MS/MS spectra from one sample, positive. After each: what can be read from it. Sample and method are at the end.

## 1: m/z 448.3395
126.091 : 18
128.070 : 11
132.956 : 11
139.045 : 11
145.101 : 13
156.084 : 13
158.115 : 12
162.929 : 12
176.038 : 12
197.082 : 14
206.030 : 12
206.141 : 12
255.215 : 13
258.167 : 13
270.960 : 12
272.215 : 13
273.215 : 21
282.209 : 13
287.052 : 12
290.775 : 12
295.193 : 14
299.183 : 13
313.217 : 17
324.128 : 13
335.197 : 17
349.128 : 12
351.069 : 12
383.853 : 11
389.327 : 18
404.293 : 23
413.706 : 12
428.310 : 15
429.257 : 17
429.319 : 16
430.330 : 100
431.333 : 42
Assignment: Best ion formula, uncertain: C27H46NO4+. Much of the strong signal is not assigned to this ion. Observed at 350 s.

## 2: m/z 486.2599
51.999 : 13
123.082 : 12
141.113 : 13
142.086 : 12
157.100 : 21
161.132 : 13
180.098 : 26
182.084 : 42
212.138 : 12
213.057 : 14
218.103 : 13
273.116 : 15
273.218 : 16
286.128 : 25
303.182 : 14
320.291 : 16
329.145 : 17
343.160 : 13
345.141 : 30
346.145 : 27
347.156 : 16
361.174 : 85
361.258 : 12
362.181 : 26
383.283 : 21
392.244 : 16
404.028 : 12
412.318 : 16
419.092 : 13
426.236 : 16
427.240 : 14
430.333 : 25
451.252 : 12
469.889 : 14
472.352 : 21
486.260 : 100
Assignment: Likely formula C26H35N3O6 ([M+H]+, ion C26H36N3O6+). A better scan would help confirm this. Confidence 0.71. Observed at 375 s.
Peak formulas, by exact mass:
- 142.086 = C7H12NO2+
- 157.100 = C12H13+
- 161.132 = C12H17+
- 180.098 = C5H14N3O4+
- 212.138 = C10H18N3O2+
- 218.103 = C9H16NO5+
- 286.128 = C13H20NO6+
- 329.145 = C18H21N2O4+
- 343.160 = C19H23N2O4+
- 345.141 = C18H21N2O5+
- 347.156 = C18H23N2O5+
- 426.236 = C24H32N3O4+ (C2H4O2 lost)
- 486.260 = precursor

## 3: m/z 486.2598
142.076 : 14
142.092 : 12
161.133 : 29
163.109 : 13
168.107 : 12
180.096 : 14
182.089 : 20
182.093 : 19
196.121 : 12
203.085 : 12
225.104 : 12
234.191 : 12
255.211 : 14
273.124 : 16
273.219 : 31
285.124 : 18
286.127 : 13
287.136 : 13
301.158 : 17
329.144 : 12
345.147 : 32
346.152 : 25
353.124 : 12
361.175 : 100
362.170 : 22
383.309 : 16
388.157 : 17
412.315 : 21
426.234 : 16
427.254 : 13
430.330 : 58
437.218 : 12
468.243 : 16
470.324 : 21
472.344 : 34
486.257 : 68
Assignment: Likely formula C26H35N3O6 ([M+H]+, ion C26H36N3O6+). A better scan would help confirm this. Confidence 0.71. Observed at 374 s.
Peak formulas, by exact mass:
- 161.133 = C12H17+
- 180.096 = C5H14N3O4+
- 203.085 = C16H11+
- 225.104 = C14H13N2O+
- 255.211 = C19H27+
- 273.124 = C15H17N2O3+
- 273.219 = C19H29O+
- 285.124 = C16H17N2O3+
- 286.127 = C13H20NO6+
- 287.136 = C16H19N2O3+
- 345.147 = C23H21O3+
- 426.234 = C24H32N3O4+ (C2H4O2 lost)
- 427.254 = C25H35N2O4+ (CHNO2 lost)
- 468.243 = C26H34N3O5+ (H2O lost)
- 486.257 = precursor

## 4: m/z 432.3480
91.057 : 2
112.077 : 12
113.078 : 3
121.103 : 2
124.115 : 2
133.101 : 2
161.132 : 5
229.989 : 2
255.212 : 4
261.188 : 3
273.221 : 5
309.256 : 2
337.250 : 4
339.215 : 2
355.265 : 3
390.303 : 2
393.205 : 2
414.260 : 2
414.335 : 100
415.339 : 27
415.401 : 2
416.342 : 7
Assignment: Tentatively CC1CNC2C(C)C3C(CC4C5CCC6CC(O)CCC6(C)C5CCC43C)OC2(O)C1 or a related isomer (C27H45NO3, [M+H]+). Likely class: Steroids and steroid derivatives. Confidence 0.51. Observed at 356 s.
Candidates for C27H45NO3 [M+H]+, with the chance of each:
- CC1CNC2C(C)C3C(CC4C5CCC6CC(O)CCC6(C)C5CCC43C)OC2(O)C1 0.35
- CC1CNC2(CC1O)OC1CC3C4CCC5CC(O)CCC5(C)C4CCC3(C)C1C2C 0.06
- Peimine, CC1CCC2N(C1)CC1C3CC4C(CC(O)C5CC(O)CCC54C)C3CCC1C2(C)O 0.03
- other 0.56
Peak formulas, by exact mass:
- 112.077 = C6H10NO+
- 161.132 = C12H17+
- 255.212 = C19H27+
- 273.221 = C19H29O+
- 414.335 = C27H44NO2+ (H2O lost)

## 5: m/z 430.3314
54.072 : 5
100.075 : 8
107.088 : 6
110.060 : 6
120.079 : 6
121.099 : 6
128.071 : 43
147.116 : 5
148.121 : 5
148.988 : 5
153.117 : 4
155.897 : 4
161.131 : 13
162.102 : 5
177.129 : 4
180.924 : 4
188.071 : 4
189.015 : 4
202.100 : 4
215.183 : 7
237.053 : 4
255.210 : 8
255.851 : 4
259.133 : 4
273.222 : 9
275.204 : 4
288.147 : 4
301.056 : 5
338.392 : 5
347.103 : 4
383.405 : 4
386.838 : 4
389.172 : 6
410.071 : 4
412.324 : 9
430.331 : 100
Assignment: Best ion formula, uncertain: C27H44NO3+. Confidence 0.79. Observed at 329 s.
Peak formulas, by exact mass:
- 100.075 = C5H10NO+
- 110.060 = C6H8NO+
- 120.079 = C8H10N+
- 121.099 = C9H13+
- 128.071 = C6H10NO2+
- 147.116 = C11H15+
- 161.131 = C12H17+
- 188.071 = C11H10NO2+
- 255.210 = C19H27+
- 259.133 = C16H19O3+
- 273.222 = C19H29O+
- 412.324 = C27H42NO2+ (H2O lost)
- 430.331 = precursor

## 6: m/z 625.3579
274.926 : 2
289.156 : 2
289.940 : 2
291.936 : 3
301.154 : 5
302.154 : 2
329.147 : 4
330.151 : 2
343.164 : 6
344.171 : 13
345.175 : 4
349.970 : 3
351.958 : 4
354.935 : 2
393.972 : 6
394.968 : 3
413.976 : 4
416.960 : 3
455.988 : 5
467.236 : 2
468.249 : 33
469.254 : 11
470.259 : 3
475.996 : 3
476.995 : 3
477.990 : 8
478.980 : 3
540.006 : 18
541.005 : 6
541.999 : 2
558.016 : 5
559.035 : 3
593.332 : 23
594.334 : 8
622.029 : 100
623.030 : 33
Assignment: Composition C34H49N4O7+; not identified further. A better scan would help confirm this. Much of the strong signal is not assigned to this ion. Observed at 329 s.

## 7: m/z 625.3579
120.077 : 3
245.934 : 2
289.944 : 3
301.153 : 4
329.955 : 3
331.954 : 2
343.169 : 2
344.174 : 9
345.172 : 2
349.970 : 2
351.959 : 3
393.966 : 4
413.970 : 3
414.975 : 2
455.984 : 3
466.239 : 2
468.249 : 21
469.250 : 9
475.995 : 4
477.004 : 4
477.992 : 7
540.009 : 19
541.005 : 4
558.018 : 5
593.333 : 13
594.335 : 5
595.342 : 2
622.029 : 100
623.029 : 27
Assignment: Composition C34H49N4O7+; not identified further. A better scan would help confirm this. Much of the strong signal is not assigned to this ion. Observed at 328 s.

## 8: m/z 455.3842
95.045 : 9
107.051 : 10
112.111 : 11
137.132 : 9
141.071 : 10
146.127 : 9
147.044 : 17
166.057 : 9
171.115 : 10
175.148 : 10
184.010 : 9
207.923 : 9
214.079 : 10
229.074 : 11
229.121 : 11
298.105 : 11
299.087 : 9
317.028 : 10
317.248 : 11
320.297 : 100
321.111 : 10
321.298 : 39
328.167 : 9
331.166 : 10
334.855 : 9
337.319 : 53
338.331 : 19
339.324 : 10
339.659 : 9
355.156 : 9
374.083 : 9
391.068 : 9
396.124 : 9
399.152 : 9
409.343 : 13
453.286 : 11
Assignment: Precursor loses C2H6O to 409.343. Fragments with one fitting formula: 146.127 C6H16N3O+, 112.111 C7H14N+. Observed at 368 s.

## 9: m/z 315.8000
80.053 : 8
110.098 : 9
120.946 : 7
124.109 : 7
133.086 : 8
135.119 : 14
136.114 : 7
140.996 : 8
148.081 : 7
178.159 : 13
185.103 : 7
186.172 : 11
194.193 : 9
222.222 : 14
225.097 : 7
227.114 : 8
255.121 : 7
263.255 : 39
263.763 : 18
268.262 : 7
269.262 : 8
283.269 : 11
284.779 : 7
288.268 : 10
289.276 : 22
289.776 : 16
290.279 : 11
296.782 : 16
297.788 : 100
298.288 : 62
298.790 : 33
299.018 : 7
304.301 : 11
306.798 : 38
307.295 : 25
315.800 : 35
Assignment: Precursor loses H2O to 297.788. Fragments with one fitting formula: 110.098 C7H12N+. Observed at 342 s.

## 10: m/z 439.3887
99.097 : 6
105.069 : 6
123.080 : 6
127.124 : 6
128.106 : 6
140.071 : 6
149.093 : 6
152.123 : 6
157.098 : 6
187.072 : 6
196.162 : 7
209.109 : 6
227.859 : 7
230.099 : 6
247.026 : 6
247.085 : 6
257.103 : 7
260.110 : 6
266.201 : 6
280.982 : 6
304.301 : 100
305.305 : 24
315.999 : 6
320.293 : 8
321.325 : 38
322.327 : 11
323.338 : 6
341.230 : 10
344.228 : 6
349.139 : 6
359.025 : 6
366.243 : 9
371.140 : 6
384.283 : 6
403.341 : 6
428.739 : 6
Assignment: Fragments with one fitting formula: 127.124 C7H15N2+. Formula candidates: C26H51N2O3+ (55% of fragment height). Observed at 385 s.

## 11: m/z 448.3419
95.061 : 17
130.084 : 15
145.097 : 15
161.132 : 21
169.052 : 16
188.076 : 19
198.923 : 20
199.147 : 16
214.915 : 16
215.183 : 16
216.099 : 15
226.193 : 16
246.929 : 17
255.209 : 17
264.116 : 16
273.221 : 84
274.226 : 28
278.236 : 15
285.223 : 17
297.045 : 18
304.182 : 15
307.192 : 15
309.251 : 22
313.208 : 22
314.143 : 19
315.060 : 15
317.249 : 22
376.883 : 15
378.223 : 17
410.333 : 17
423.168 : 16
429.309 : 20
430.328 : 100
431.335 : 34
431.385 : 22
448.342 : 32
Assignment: Best ion formula, uncertain: C27H46NO4+. Observed at 357 s.

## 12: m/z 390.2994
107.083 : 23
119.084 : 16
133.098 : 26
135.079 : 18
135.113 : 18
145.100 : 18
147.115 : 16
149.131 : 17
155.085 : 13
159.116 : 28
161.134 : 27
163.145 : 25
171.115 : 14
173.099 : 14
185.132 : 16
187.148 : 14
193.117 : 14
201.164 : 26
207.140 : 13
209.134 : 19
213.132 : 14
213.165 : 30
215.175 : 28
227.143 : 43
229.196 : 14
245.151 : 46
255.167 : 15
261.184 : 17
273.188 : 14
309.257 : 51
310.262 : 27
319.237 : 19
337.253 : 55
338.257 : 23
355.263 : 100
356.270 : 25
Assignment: Best ion formula, uncertain: C24H40NO3+. A better scan would help confirm this. Confidence 0.87. Observed at 357 s.
Peak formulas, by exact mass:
- 107.083 = C8H11+
- 119.084 = C9H11+
- 135.079 = C9H11O+
- 145.100 = C11H13+
- 147.115 = C11H15+
- 149.131 = C11H17+
- 155.085 = C12H11+
- 159.116 = C12H15+
- 163.145 = C12H19+
- 171.115 = C13H15+
- 185.132 = C14H17+
- 187.148 = C14H19+
- 201.164 = C15H21+
- 209.134 = C16H17+
- 213.165 = C16H21+
- 229.196 = C17H25+
- 245.151 = C16H21O2+
- 261.184 = C17H25O2+
- 309.257 = C23H33+ (CH7NO3 lost)
- 337.253 = C24H33O+ (2 H2O + NH3 lost)
- 355.263 = C24H35O2+ (H2O + NH3 lost)

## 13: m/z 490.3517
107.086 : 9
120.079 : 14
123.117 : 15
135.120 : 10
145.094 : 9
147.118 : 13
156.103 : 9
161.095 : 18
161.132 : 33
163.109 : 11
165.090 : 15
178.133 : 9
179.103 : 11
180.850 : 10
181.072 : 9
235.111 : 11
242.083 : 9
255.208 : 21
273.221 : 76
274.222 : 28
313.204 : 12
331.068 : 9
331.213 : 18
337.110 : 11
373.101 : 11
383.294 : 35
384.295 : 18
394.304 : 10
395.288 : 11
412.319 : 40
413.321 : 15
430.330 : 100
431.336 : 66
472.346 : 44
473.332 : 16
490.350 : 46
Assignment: Likely formula C29H47NO5 ([M+H]+, ion C29H48NO5+). Likely class: Steroids and steroid derivatives. Confidence 0.89. Observed at 369 s.
Candidates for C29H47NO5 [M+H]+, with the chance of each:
- CC(=O)OC1CC(CO)CNC12OC1CC3C4CCC5CC(O)CCC5(C)C4CCC3(C)C1C2C (in silico) 0.15
- CC(=O)OC1CCC2(C)C(CCC3C2CCC2(C)C3CC3OC4(NCC(CO)CC4O)C(C)C32)C1 (in silico) 0.03
- other 0.82
Peak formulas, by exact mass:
- 107.086 = C8H11+
- 120.079 = C8H10N+
- 123.117 = C9H15+
- 156.103 = C8H14NO2+
- 161.095 = C11H13O+
- 161.132 = C12H17+
- 165.090 = C10H13O2+
- 235.111 = C17H15O+
- 255.208 = C19H27+
- 273.221 = C19H29O+
- 383.294 = C26H39O2+
- 395.288 = C27H39O2+ (C2H9NO3 lost)
- 412.319 = C27H42NO2+ (C2H6O3 lost)
- 430.330 = C27H44NO3+ (C2H4O2 lost)
- 490.350 = precursor

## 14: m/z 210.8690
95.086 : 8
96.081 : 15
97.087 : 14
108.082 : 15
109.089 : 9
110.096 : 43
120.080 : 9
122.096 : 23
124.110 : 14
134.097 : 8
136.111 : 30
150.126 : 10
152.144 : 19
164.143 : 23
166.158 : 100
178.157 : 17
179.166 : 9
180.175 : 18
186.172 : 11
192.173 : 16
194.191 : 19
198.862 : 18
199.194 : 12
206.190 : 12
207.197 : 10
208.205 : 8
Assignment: No annotation. Observed at 343 s.

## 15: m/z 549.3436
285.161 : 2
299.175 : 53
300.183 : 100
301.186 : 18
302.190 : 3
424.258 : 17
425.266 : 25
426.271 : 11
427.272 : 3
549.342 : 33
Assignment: Likely formula C32H44N4O4 ([M+H]+, ion C32H45N4O4+). Likely class: Tetrapyrroles and derivatives. A better scan would help confirm this. Confidence 0.84. Observed at 362 s.
Peak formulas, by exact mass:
- 425.266 = C27H37O4+
- 549.342 = precursor

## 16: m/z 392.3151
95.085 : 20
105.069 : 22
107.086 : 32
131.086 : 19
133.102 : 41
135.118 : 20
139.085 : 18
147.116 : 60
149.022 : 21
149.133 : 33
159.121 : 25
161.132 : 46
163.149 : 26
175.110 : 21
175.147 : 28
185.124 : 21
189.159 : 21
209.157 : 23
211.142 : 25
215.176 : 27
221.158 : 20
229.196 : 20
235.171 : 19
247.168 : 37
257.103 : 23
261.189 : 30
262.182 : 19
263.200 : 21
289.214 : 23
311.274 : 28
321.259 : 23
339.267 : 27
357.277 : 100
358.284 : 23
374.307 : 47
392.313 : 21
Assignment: Composition C24H42NO3+; not identified further. A better scan would help confirm this. Confidence 0.95. Observed at 386 s.
Peak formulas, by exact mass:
- 95.085 = C7H11+
- 105.069 = C8H9+
- 107.086 = C8H11+
- 131.086 = C10H11+
- 133.102 = C10H13+
- 135.118 = C10H15+
- 147.116 = C11H15+
- 149.022 = C8H5O3+
- 149.133 = C11H17+
- 161.132 = C12H17+
- 163.149 = C12H19+
- 175.110 = C12H15O+
- 175.147 = C13H19+
- 215.176 = C16H23+
- 229.196 = C17H25+
- 247.168 = C16H23O2+
- 262.182 = C16H24NO2+
- 263.200 = C17H27O2+
- 289.214 = C19H29O2+
- 311.274 = C23H35+ (CH7NO3 lost)
- 321.259 = C24H33+ (H9NO3 lost)
- 339.267 = C24H35O+ (2 H2O + NH3 lost)
- 357.277 = C24H37O2+ (H2O + NH3 lost)
- 374.307 = C24H40NO2+ (H2O lost)
- 392.313 = precursor

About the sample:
Species: Homo sapiens
Mass spectrometer: maXis
Study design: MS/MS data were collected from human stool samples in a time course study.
Run details: material: stool; method: maXis instrument, MS/MS
Data set: Human Stool Study from Human Stool
MassIVE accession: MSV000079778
